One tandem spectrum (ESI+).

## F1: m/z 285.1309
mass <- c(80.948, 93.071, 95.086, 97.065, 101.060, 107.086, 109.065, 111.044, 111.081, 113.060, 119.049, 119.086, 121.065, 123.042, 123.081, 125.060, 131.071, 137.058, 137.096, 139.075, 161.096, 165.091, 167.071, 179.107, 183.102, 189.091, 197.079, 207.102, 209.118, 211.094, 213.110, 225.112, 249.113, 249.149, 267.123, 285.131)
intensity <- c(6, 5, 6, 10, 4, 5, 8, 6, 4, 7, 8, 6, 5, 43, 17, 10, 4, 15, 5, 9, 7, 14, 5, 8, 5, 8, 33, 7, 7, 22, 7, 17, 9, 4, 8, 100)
annotation <- c(NA, "C7H9+", "C7H11+", "C6H9O+", "C5H9O2+", "C8H11+", "C7H9O+", "C6H7O2+", "C7H11O+", "C6H9O2+", "C8H7O+", "C9H11+", "C8H9O+", "C5H8NaO2+", "C8H11O+", "C7H9O2+", "C6H11O3+", "C6H10NaO2+", "C9H13O+", "C8H11O2+", "C11H13O+", "C10H13O2+", "C9H11O3+", "C11H15O2+", "C10H15O3+", "C12H13O2+", "C8H14NaO4+", "C12H15O3+", "C12H17O3+", "C9H16NaO4+", "C9H18NaO4+", "C12H17O4+", NA, NA, NA, "C12H22NaO6+ (precursor)")
Annotation?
Ion formula probably C12H22NaO6+. Another ion of the same compound would help confirm this. Eluted at 276 s.

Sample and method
MS platform: Q Exactive
Method: positive mode
Run type: blank
Title: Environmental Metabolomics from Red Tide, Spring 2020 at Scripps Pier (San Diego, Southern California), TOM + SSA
